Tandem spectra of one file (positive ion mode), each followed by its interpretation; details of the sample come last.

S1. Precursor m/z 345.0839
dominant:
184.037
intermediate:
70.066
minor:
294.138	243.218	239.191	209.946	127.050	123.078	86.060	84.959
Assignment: Best ion formula, uncertain: C18H14N2NaO4+. Another ion of the same compound would help confirm this. (p = 0.73). tR 143 s.
Peak assignments: 70.066 C4H8N+ | 86.060 C4H8NO+ | 127.050 C5H7N2O2+ | 184.037 C9H7NNaO2+ (loss of C9H7NO2)

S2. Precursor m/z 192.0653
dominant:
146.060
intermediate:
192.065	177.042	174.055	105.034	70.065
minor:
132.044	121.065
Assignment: [M+H]+ of C10H9NO3; best candidate, uncertain: (2-oxo-2,3-dihydro-1H-indol-3-yl)acetic acid, O=C(O)CC1C(O)=Nc2ccccc21. (p = 0.56). tR 144 s.
Possible structures for C10H9NO3 [M+H]+ (probability): (2-oxo-2,3-dihydro-1H-indol-3-yl)acetic acid, O=C(O)CC1C(O)=Nc2ccccc21: 56% | 5-hydroxyindole-3-acetic acid, O=C(O)Cc1c[nH]c2ccc(O)cc12: 5% | other: 39%
Peak assignments: 105.034 C7H5O+ (loss of C3H5NO2) | 146.060 C9H8NO+ (loss of CH2O2) | 174.055 C10H8NO2+ (loss of H2O) | 192.065 C10H10NO3+ (precursor)

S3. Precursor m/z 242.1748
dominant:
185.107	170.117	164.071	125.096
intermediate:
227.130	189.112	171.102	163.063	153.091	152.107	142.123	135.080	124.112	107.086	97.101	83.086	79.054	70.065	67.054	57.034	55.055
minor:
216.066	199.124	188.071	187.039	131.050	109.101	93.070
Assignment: Best ion formula, uncertain: C13H24NO3+. Much of the strong signal is not assigned to this ion. tR 146 s.

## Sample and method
Source given for the study: environmental samples
Acquired on: Q Exactive
Method: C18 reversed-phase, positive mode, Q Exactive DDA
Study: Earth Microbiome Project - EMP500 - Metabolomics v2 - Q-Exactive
